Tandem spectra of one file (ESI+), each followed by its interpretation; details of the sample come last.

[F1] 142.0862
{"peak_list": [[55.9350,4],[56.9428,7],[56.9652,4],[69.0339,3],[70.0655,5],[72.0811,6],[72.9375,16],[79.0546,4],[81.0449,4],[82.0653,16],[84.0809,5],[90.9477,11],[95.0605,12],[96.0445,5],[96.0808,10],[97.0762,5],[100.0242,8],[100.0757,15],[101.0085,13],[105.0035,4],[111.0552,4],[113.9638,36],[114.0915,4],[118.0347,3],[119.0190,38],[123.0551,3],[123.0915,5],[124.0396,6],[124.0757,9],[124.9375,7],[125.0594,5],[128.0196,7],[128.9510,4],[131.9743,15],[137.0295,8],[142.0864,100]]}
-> Tentative composition C7H12NO2+. RT 0.3 min.

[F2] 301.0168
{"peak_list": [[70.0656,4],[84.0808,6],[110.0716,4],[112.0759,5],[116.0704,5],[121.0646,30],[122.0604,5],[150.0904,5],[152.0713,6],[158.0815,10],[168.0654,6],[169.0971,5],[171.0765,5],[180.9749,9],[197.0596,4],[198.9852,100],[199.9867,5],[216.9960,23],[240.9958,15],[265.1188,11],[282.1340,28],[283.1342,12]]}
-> Mass differences fit C2H4O2 to 240.9958. Small ions: 84.0808 C5H10N+. RT 0.4 min.

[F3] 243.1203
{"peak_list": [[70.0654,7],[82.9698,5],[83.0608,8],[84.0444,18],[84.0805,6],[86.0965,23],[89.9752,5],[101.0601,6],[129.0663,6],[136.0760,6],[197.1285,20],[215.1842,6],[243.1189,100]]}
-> Small ions: 136.0760 C8H10NO+, 101.0601 C5H9O2+, 86.0965 C5H12N+, 84.0805 C5H10N+, 84.0444 C4H6NO+, 83.0608 C4H7N2+, 70.0654 C4H8N+. RT 0.5 min.

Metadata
Species: Ceratotherium simum simum (southern white rhinoceros)
Instrument: Q Exactive
Material: feces
Method: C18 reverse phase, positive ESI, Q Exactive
Sex: female
Latitude and longitude as deposited: 32.88 N, 117.23 W
Health: healthy
Extract: methanol-water (1:1)
Setting: zoo
Title: SD Zoo - Rhino fecal samples 2019
MassIVE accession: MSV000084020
